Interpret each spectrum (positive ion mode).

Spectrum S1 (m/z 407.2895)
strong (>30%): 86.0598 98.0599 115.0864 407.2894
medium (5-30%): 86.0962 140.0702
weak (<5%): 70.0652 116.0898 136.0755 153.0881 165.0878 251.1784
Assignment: Tentative composition C23H39N2O4+. Confidence 0.60. RT = 196 s.
Assigned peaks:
m/z 86.0598 C4H8NO+
m/z 86.0962 C5H12N+
m/z 98.0599 C5H8NO+
m/z 115.0864 C5H11N2O+
m/z 136.0755 C8H10NO+
m/z 140.0702 C7H10NO2+
m/z 407.2894 C23H39N2O4+ (precursor)

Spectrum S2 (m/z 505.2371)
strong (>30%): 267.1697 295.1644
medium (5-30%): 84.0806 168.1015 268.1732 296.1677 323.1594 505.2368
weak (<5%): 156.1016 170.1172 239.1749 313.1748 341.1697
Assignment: By mass alone: 84.0806 C5H10N+. Formula candidates: C26H37N2O6S+ 0.14. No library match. RT = 220 s

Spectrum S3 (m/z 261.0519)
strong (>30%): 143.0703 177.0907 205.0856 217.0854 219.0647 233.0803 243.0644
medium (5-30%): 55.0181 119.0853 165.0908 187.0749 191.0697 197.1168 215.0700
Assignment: Tentative composition C12H14KO4+. Confidence 0.58. RT = 221 s.
Assigned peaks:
m/z 55.0181 C3H3O+
m/z 119.0853 C9H11+
m/z 143.0703 C7H11O3+
m/z 165.0908 C10H13O2+
m/z 177.0907 C11H13O2+
m/z 187.0749 C12H11O2+
m/z 191.0697 C11H11O3+
m/z 205.0856 C12H13O3+

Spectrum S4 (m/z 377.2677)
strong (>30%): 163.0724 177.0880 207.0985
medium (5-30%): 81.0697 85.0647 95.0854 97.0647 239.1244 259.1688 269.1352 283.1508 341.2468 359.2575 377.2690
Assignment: Mass differences fit H2O to 359.2575. By mass alone: 97.0647 C6H9O+, 95.0854 C7H11+, 85.0647 C5H9O+, 81.0697 C6H9+. No formula scored well. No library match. RT = 274 s

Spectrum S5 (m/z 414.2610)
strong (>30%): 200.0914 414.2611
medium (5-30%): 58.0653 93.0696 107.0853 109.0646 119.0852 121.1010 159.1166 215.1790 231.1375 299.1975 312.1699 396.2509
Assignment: C25H36NO4+; most likely C25H35NO4 as [M+H]+. No structure assigned. Confidence 0.89. RT = 299 s.
Assigned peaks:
m/z 58.0653 C3H8N+
m/z 93.0696 C7H9+
m/z 107.0853 C8H11+
m/z 109.0646 C7H9O+
m/z 119.0852 C9H11+
m/z 159.1166 C12H15+
m/z 200.0914 C9H14NO4+
m/z 215.1790 C16H23+
m/z 231.1375 C15H19O2+
m/z 414.2611 C25H36NO4+ (precursor)
Structure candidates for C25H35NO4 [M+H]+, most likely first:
Phomasetin, CC=CC=CC1C(C)=CC2CC(C)CCC2C1(C)C(O)=C1C(=O)C(CO)N(C)C1=O: 0.07
Coniosetin, CC=CC=CC1C(C)=CC2CC(C)CCC2C1(C)C(O)=C1C(=O)C(C(C)O)N=C1O: 0.03
something else: 0.90

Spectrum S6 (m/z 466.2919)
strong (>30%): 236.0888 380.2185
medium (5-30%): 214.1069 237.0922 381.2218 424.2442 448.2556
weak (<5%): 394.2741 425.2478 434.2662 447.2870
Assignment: Tentative composition C27H41NNaO4+. Another ion of the same compound would help confirm this. Confidence 0.77. RT = 502 s.
Assigned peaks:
m/z 214.1069 C10H16NO4+
m/z 236.0888 C10H15NNaO4+
m/z 380.2185 C22H31NNaO3+
m/z 424.2442 C24H35NNaO4+
m/z 434.2662 C26H37NNaO3+

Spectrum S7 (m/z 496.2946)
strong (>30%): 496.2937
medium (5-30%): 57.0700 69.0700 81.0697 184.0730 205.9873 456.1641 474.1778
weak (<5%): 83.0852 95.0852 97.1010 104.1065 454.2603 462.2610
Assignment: Tentative composition C28H44NNaO3P+. Likely class: Benzene and substituted derivatives. Another ion of the same compound would help confirm this. Confidence 0.71. RT = 517 s.
Assigned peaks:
m/z 57.0700 C4H9+
m/z 69.0700 C5H9+
m/z 81.0697 C6H9+
m/z 83.0852 C6H11+
m/z 95.0852 C7H11+
m/z 97.1010 C7H13+
m/z 454.2603 C26H40NaO3P+•
m/z 496.2937 C28H44NNaO3P+ (precursor)

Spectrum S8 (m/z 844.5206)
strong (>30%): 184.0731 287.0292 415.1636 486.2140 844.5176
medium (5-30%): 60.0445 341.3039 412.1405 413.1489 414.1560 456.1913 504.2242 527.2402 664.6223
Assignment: By mass alone: 60.0445 C2H6NO+. No formula scored well. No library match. RT = 517 s

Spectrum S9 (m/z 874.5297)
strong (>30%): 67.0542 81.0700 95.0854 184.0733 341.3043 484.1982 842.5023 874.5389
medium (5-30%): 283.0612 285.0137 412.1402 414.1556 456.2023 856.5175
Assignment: Mass differences fit H2O to 856.5175, CH4O to 842.5023. By mass alone: 95.0854 C7H11+, 81.0700 C6H9+, 67.0542 C5H7+. No formula scored well. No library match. RT = 520 s

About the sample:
Organism: Alternaria
Mass spectrometer: Q Exactive
Extract: ethyl acetate
Method: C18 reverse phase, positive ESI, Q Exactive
Material: fungal culture extract
Time: 3 weeks
Title: Chemical and Genetic Fungal Diversity
